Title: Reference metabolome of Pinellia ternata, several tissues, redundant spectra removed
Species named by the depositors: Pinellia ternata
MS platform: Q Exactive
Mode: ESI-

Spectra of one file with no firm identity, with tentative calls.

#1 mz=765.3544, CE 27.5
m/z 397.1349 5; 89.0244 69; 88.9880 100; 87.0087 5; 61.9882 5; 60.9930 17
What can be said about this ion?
Small ions: 89.0244 C3H5O3-, 87.0087 C3H3O3-. Possible markers: 89.0244 (lactate). Formula: undetermined. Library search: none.

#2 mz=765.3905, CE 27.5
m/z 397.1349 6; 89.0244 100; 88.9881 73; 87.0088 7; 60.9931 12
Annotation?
Small ions: 89.0244 C3H5O3-, 87.0088 C3H3O3-. Possible markers: 89.0244 (lactate). Formula: undetermined. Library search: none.

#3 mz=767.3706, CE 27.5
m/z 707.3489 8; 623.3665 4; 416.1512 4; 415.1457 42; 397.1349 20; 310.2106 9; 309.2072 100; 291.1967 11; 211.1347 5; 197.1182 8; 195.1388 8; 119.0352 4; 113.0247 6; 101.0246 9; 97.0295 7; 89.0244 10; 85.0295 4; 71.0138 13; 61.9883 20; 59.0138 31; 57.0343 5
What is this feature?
Best ion formula, uncertain: C35H59O18-. Estimated probability 0.56.
Fragment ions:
707.3489 C33H55O16-
623.3665 C30H55O13-
415.1457 C15H27O13-
397.1349 C15H25O12-
309.2072 C18H29O4-
291.1967 C18H27O3-
211.1347 C12H19O3-
197.1182 C11H17O3-
195.1388 C12H19O2-
119.0352 C4H7O4-
113.0247 C5H5O3-
101.0246 C4H5O3-
97.0295 C5H5O2-
89.0244 C3H5O3-
85.0295 C4H5O2-
71.0138 C3H3O2-
59.0138 C2H3O2-
57.0343 C3H5O-

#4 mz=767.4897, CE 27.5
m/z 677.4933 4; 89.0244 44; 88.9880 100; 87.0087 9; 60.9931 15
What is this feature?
Small ions: 89.0244 C3H5O3-, 87.0087 C3H3O3-. Possible markers: 89.0244 (lactate). Formula: undetermined. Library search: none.

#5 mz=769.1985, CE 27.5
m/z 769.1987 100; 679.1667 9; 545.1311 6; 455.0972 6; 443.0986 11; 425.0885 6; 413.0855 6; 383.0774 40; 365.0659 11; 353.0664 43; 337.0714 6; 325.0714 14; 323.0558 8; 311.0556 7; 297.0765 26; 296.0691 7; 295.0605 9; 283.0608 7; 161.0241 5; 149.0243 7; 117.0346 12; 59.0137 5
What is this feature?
Tentatively COc1cc(C=CC(=O)OC2C(c3c(O)c(C4OCC(O)C(O)C4O)c(O)c4c(=O)cc(-c5ccc(O)cc5)oc34)OC(CO)C(O)C2O)cc(OC)c1O or a related isomer (C37H38O18, [M-H]-). Likely class: Flavonoids. Estimated probability 0.51.
Fragment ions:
769.1987 C37H37O18- (precursor)
679.1667 C34H31O15-
545.1311 C26H25O13-
443.0986 C22H19O10-
425.0885 C22H17O9-
383.0774 C20H15O8-
365.0659 C20H13O7-
353.0664 C19H13O7-
337.0714 C19H13O6-
325.0714 C18H13O6-
323.0558 C18H11O6-
311.0556 C17H11O6-
297.0765 C17H13O5-
296.0691 C17H12O5-•
283.0608 C16H11O5-
161.0241 C9H5O3-
149.0243 C8H5O3-
117.0346 C8H5O-
59.0137 C2H3O2-
Structure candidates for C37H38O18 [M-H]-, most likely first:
COc1cc(C=CC(=O)OC2C(c3c(O)c(C4OC(CO)C(O)C(O)C4O)c(O)c4c(=O)cc(-c5ccc(O)cc5)oc34)OCC(O)C2O)cc(OC)c1O, p=0.08
COc1cc(C=CC(=O)OC2C(c3c(O)c(C4OCC(O)C(O)C4O)c(O)c4c(=O)cc(-c5ccc(O)cc5)oc34)OC(CO)C(O)C2O)cc(OC)c1O, p=0.03
COc1cc(C=CC(=O)OC2C(c3c(O)c(C4OC(CO)C(O)C(O)C4O)c4oc(-c5ccc(O)cc5)cc(=O)c4c3O)OCC(O)C2O)cc(OC)c1O, p=0.03
none of these, p=0.86

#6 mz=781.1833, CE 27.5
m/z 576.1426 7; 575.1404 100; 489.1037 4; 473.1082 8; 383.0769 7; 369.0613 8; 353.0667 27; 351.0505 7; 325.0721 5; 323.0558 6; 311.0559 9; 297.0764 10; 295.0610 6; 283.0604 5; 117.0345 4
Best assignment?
Best ion formula, uncertain: C34H37O21-. Estimated probability 0.83.
Fragment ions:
575.1404 C27H27O14-
473.1082 C23H21O11-
383.0769 C20H15O8-
369.0613 C19H13O8-
353.0667 C19H13O7-
351.0505 C19H11O7-
325.0721 C18H13O6-
323.0558 C18H11O6-
311.0559 C17H11O6-
297.0764 C17H13O5-
295.0610 C17H11O5-

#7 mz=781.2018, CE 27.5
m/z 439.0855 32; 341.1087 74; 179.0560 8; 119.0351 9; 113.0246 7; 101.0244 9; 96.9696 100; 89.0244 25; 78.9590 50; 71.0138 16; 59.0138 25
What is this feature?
Small ions: 119.0351 C4H7O4-, 113.0246 C5H5O3-, 101.0244 C4H5O3-, 89.0244 C3H5O3-, 71.0138 C3H3O2-, 59.0138 C2H3O2-. Possible markers: 89.0244 (lactate). Formula: undetermined. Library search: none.

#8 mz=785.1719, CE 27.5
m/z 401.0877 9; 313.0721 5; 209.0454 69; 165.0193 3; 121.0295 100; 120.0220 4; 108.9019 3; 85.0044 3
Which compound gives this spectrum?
Tentatively O=C(O)c1ccc(C(=O)OCCOC(=O)c2ccc(C(=O)OCCOC(=O)c3ccc(C(=O)OCCOC(=O)c4ccc(C(=O)OCCO)cc4)cc3)cc2)cc1 (C40H34O17, [M-H]-). Estimated probability 0.67.
Fragment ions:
401.0877 C20H17O9-
313.0721 C17H13O6-
209.0454 C10H9O5-
121.0295 C7H5O2-
Structure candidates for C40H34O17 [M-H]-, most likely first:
O=C(O)c1ccc(C(=O)OCCOC(=O)c2ccc(C(=O)OCCOC(=O)c3ccc(C(=O)OCCOC(=O)c4ccc(C(=O)OCCO)cc4)cc3)cc2)cc1, p=0.67
none of these, p=0.33

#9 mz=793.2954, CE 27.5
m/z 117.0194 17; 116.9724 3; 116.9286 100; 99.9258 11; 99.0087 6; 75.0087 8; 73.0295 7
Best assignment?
Small ions: 117.0194 C4H5O4-, 99.0087 C4H3O3-, 75.0087 C2H3O3-, 73.0295 C3H5O2-. Formula: undetermined. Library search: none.

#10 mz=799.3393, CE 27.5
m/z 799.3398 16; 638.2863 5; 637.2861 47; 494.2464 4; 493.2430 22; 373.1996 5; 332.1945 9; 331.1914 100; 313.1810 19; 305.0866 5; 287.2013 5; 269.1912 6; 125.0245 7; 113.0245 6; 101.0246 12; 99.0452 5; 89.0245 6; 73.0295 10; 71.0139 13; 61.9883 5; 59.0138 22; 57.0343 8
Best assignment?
Best ion formula, uncertain: C38H55O18-. Estimated probability 0.82.
Fragment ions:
799.3398 C38H55O18- (precursor)
637.2861 C32H45O13-
331.1914 C20H27O4-
313.1810 C20H25O3-
287.2013 C19H27O2-
269.1912 C19H25O-
125.0245 C6H5O3-
113.0245 C5H5O3-
101.0246 C4H5O3-
99.0452 C5H7O2-
89.0245 C3H5O3-
73.0295 C3H5O2-
71.0139 C3H3O2-
59.0138 C2H3O2-
57.0343 C3H5O-

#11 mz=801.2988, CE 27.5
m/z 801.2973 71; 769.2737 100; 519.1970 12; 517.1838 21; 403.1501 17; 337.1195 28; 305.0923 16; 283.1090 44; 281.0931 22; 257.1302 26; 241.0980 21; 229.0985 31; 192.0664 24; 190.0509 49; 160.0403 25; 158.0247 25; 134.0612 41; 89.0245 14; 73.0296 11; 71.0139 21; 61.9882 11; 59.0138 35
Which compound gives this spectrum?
Best ion formula, uncertain: C41H45N4O13-. Estimated probability 0.81.
Fragment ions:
801.2973 C41H45N4O13- (precursor)
769.2737 C40H41N4O12-
519.1970 C22H33NO13-•
517.1838 C25H29N2O10-
403.1501 C32H19-
337.1195 C19H17N2O4-
283.1090 C16H15N2O3-
281.0931 C16H13N2O3-
257.1302 C15H17N2O2-
241.0980 C14H13N2O2-
229.0985 C13H13N2O2-
192.0664 C10H10NO3-
190.0509 C10H8NO3-
160.0403 C9H6NO2-
134.0612 C8H8NO-
89.0245 C3H5O3-
73.0296 C3H5O2-
71.0139 C3H3O2-
59.0138 C2H3O2-

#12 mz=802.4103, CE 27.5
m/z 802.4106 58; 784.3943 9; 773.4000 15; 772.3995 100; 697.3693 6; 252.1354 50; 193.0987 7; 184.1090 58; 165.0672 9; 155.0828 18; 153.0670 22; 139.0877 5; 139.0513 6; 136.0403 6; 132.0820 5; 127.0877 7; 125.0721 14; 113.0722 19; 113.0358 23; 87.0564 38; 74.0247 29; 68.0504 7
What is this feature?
Precursor loses CH2O to 772.3995. Small ions: 155.0828 C7H11N2O2-, 153.0670 C7H9N2O2-, 139.0877 C7H11N2O-, 139.0513 C6H7N2O2-, 132.0820 C9H10N-, 127.0877 C6H11N2O-, 125.0721 C6H9N2O-, 113.0722 C5H9N2O-, 113.0358 C4H5N2O2-, 87.0564 C3H7N2O-, 74.0247 C2H4NO2-, 68.0504 C4H6N-. Possible markers: 74.0247 (glycinate). Formula: undetermined. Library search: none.

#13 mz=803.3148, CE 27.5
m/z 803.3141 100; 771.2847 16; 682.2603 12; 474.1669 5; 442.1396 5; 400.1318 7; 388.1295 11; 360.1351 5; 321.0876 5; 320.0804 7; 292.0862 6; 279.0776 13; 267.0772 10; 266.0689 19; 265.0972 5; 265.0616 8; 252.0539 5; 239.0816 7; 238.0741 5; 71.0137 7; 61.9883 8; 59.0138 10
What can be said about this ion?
Small ions: 71.0137 C3H3O2-, 59.0138 C2H3O2-. Formula: undetermined. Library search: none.

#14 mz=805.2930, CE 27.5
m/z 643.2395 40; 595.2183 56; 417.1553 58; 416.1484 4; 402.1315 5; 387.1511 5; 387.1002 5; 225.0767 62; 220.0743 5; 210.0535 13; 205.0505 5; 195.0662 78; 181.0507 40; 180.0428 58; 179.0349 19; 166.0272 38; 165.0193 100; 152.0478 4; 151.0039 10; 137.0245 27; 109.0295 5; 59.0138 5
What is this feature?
Tentatively COc1cc(C(O)C(CO)Oc2c(OC)cc(C3OCC4C(c5cc(OC)c(OC6OC(CO)C(O)C(O)C6O)c(OC)c5)OCC34)cc2OC)cc(OC)c1O or a related isomer (C39H50O18, [M-H]-). Estimated probability 0.52.
Fragment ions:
643.2395 C33H39O13-
595.2183 C32H35O11-
417.1553 C22H25O8-
387.1511 C14H27O12-
225.0767 C11H13O5-
210.0535 C10H10O5-•
205.0505 C11H9O4-
195.0662 C10H11O4-
181.0507 C9H9O4-
180.0428 C9H8O4-•
179.0349 C9H7O4-
166.0272 C8H6O4-•
165.0193 C8H5O4-
137.0245 C7H5O3-
109.0295 C6H5O2-
59.0138 C2H3O2-

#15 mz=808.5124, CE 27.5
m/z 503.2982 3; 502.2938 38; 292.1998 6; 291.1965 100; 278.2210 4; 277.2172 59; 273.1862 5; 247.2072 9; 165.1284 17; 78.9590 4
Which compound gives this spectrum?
Best ion formula, uncertain: C44H75NO10P-. Estimated probability 0.51.
Fragment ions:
502.2938 C25H45NO7P-
291.1965 C18H27O3-
277.2172 C18H29O2-
273.1862 C18H25O2-
247.2072 C17H27O-
165.1284 C11H17O-
78.9590 O3P-
